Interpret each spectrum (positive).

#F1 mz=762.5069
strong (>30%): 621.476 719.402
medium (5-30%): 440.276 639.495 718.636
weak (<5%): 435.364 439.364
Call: Tentative composition C41H74NNaO8P+. (p = 0.57). RT 616 s.

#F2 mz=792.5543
strong (>30%): 623.544 [C42H71O3+] 651.428
medium (5-30%): 184.053 510.398
weak (<5%): 354.135 575.592 694.556 749.515 [C43H74O8P+ (C2H5N lost)] 774.727
Call: Tentative composition C45H79NO8P+. This scan alone may not settle the call. (p = 0.81). RT 687 s.

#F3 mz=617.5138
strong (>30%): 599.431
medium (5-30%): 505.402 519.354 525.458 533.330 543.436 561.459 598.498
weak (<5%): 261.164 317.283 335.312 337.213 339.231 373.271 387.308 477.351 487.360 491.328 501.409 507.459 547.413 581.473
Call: Tentative composition C39H69O5+. Much of the strong signal is not assigned to this ion. RT 713 s.

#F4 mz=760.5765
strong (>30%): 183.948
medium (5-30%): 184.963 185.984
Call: Tentative composition C42H81NO8P+. What was isolated is the M+2 isotope of that ion. RT 735 s.

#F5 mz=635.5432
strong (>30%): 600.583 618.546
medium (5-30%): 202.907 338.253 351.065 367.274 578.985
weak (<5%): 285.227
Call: Reads as inorganic or metal-containing ion. (p = 0.65). RT 790 s.

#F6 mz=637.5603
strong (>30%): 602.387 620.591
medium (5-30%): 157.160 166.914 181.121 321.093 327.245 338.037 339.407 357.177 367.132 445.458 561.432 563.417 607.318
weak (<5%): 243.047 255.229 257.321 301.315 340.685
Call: Tentative composition C39H74NO5+. What was isolated is the M+1 isotope of that ion. RT 832 s.

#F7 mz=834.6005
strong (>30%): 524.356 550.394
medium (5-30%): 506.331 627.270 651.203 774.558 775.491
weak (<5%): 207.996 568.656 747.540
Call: A weak lead: PC 40:5;O, C48H86NO9P, [M+H-H2O]+. RT 837 s.

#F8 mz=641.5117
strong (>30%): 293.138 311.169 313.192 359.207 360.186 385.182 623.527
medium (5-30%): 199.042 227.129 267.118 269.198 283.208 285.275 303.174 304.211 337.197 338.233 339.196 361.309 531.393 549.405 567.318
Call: Tentative composition C39H70NaO5+. This ion alone may not settle the call. Much of the strong signal is not assigned to this ion. RT 837 s.

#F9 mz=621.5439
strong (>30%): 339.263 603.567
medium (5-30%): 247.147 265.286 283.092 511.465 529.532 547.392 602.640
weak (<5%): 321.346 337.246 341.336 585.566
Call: Tentative composition C39H73O5+. This ion alone may not settle the call. Much of the strong signal is not assigned to this ion. RT 975 s.

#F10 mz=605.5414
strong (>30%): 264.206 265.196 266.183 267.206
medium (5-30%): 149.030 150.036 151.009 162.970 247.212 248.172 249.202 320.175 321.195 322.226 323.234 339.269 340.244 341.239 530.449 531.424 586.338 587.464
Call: Tentative composition C39H71O4+. What was isolated is the M+2 isotope of that ion. RT 989 s.

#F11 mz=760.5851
strong (>30%): 183.977
medium (5-30%): 599.582 [C41H75O2+] 742.554 743.515
weak (<5%): 184.958 463.403 464.357 598.475
Call: A weak lead: PC 34:1, C42H83NO8P, [M]+. (p = 0.61). RT 1057 s.

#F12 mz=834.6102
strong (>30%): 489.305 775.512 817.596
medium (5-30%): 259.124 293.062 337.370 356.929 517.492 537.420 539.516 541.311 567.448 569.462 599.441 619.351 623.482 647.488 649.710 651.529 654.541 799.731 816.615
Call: Tentative composition C47H90KNO6P+. This ion alone may not settle the call. RT 1080 s.

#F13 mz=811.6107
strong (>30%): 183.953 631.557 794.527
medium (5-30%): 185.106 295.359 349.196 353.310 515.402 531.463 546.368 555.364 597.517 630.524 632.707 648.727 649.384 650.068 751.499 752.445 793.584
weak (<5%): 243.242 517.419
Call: Tentative composition C46H85NO8P+. What was isolated is the M+1 isotope of that ion. RT 1085 s.

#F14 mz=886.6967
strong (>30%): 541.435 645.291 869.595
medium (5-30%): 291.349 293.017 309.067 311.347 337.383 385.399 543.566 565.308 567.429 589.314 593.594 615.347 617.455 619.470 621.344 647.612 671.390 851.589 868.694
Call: Tentative composition C55H93NNaO6+. This ion alone may not settle the call. Much of the strong signal is not assigned to this ion. RT 1118 s.

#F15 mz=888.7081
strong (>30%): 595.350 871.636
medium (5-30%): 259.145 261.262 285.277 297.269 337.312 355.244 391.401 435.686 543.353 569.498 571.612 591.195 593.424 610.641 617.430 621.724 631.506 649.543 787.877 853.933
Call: Tentative composition C57H94NO6+. Much of the strong signal is not assigned to this ion. RT 1127 s.

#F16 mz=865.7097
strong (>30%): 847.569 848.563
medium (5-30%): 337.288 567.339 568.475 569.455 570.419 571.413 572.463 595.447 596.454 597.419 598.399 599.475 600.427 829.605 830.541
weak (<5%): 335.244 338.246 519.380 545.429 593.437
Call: Tentative composition C55H94NO6+. What was isolated is the M+1 isotope of that ion. RT 1139 s.

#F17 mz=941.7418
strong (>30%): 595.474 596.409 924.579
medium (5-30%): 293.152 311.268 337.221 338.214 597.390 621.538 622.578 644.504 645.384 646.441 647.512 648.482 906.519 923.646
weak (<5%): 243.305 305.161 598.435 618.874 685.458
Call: Tentative composition C61H98NO6+. What was isolated is the M+1 isotope of that ion. (p = 0.65). RT 1160 s.

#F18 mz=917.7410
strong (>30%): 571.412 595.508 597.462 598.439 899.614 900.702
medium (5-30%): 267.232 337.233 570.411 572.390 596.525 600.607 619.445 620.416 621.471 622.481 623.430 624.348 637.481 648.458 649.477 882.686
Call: Tentative composition C59H98NO6+. What was isolated is the M+1 isotope of that ion. (p = 0.61). RT 1171 s.

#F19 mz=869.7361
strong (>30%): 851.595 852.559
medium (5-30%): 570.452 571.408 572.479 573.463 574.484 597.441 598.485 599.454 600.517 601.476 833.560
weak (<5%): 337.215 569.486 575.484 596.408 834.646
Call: Tentative composition C55H98NO6+. What was isolated is the M+1 isotope of that ion. RT 1216 s.

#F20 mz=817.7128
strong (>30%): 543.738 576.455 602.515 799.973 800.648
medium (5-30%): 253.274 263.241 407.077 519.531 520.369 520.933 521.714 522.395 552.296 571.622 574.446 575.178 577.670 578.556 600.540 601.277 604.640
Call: Tentative composition C51H94NO6+. What was isolated is the M+1 isotope of that ion. RT 1283 s.

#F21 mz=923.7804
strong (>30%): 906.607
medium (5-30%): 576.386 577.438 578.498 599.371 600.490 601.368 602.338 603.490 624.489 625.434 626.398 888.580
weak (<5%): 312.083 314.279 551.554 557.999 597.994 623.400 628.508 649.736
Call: Tentative composition C59H104NO6+. What was isolated is the M+1 isotope of that ion. RT 1295 s.

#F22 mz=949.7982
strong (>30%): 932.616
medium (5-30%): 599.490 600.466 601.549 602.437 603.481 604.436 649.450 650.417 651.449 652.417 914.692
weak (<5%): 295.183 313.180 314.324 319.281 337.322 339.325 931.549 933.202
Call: Tentative composition C61H106NO6+. What was isolated is the M+1 isotope of that ion. RT 1318 s.

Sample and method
Species: Mus musculus
MS platform: LTQ-FT Thermo Scientific
Genotype: wild type
Method: phospholipid positive mode LC-MS, FT-ICR
Treatment: fasted, normal chow diet
Material: hepatocyte lipid droplets
Title: MetaboLights MTBLS26 - GNPS Lipidomic analysis of lipid droplets from murine hepatocytes reveals distinct signatures for nutritional stress.
Tags: murine
